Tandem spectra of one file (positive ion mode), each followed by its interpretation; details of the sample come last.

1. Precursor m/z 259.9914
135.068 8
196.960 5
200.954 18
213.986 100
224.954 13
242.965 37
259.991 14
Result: Likely 3-Bromo-tyrosine, NC(Cc1ccc(O)c(Br)c1)C(=O)O (C9H10BrNO3, [M+H]+). tR 458 s.
Candidates for C9H10BrNO3 [M+H]+, with the chance of each: 3-Bromo-tyrosine, NC(Cc1ccc(O)c(Br)c1)C(=O)O: 75%; something else: 25%
Fragment ions: 196.960 C8H6BrO+; 200.954 C7H6BrO2+; 213.986 C8H9BrNO+; 224.954 C9H6BrO2+; 242.965 C9H8BrO3+; 259.991 C9H11BrNO3+ (precursor)

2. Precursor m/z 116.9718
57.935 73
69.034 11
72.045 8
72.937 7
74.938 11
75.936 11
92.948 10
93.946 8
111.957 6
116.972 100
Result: Reads as inorganic or metal-containing ion. tR 460 s.

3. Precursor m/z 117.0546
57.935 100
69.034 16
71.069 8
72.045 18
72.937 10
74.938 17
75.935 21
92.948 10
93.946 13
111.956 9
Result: C5H9O3+; most likely C5H8O3 as [M+H]+. No structure assigned. Some main peaks are unassigned, so the spectrum may be mixed. tR 463 s.

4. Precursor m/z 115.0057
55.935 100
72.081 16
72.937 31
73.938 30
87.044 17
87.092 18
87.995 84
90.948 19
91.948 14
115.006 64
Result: Mass differences fit HCN to 87.995. tR 467 s.

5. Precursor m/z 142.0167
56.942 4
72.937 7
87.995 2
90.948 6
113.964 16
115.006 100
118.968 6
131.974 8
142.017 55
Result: Best ion formula, uncertain: C5H5ClN3+. tR 468 s.
Candidates for C5H4ClN3 [M+H]+, with the chance of each: 2-(4-chloropyrazol-1-yl)acetonitrile, N#CCn1cc(Cl)cn1: 13%; N#CCc1[nH]cnc1Cl (in silico): 6%; something else: 81%
Fragment ions: 115.006 C4H4ClN2+; 142.017 C5H5ClN3+ (precursor)

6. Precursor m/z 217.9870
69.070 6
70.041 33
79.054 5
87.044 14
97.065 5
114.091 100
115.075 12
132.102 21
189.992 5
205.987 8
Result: No annotation. tR 475 s.

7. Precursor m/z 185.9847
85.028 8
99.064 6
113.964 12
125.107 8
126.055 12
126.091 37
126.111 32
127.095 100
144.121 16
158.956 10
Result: Unassigned. tR 478 s.

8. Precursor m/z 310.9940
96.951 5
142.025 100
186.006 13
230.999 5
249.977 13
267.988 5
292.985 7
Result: Unknown. tR 481 s.

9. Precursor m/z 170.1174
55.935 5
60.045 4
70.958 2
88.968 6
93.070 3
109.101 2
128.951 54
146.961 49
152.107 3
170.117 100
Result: The ion is C9H16NO2+. A better scan would help confirm this. tR 481 s.

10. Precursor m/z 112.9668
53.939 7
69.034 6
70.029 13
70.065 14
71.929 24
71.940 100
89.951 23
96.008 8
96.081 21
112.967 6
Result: Unassigned. tR 482 s.

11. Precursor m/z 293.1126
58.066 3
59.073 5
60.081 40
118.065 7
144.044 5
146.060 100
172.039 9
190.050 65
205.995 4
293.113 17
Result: Best ion formula, uncertain: C14H17N2O5+. A better scan would help confirm this. tR 486 s.
Fragment ions: 60.081 C3H10N+; 118.065 C8H8N+; 144.044 C9H6NO+; 146.060 C9H8NO+; 172.039 C10H6NO2+; 190.050 C10H8NO3+; 293.113 C14H17N2O5+ (precursor)

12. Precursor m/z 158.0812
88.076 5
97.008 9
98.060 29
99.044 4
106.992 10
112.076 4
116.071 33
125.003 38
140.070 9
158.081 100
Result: The ion is C7H12NO3+. tR 487 s.
Fragment ions: 88.076 C4H10NO+; 98.060 C5H8NO+; 99.044 C5H7O2+; 112.076 C6H10NO+; 116.071 C5H10NO2+; 140.070 C7H10NO2+; 158.081 C7H12NO3+ (precursor)

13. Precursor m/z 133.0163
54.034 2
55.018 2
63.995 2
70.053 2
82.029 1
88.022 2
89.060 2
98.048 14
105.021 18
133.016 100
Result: Best ion formula, uncertain: C4H6ClN2O+. tR 488 s.
Candidates for C4H5ClN2O [M+H]+, with the chance of each: 2-chloro-5-methyl-4H-pyrazol-3-one, CC1=NN(Cl)C(=O)C1: 18%; 1-chloro-5-iminopyrrolidin-2-one, N=C1CCC(=O)N1Cl: 15%; something else: 67%
Fragment ions: 54.034 C3H4N+; 55.018 C3H3O+; 63.995 CH3ClN+; 82.029 C4H4NO+; 105.021 C3H6ClN2+; 133.016 C4H6ClN2O+ (precursor)

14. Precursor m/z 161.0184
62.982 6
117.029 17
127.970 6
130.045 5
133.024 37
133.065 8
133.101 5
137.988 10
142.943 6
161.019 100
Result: Mass differences fit CO to 133.024, CO2 to 117.029. tR 488 s.

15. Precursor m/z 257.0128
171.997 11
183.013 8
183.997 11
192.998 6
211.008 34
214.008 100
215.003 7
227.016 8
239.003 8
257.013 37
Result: Mass differences fit HNCO to 214.008, CH2O2 to 211.008. tR 491 s.

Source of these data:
Sample origin: Homo sapiens
Preparation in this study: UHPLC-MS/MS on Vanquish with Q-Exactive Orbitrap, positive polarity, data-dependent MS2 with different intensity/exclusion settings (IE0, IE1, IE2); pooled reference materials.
This injection: material: plasma; method: LC-MS/MS positive, data-dependent MS2 setting IE1
Data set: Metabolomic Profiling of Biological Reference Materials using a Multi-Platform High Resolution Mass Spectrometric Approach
Tags: Metabolomics, Biofluid
Accession: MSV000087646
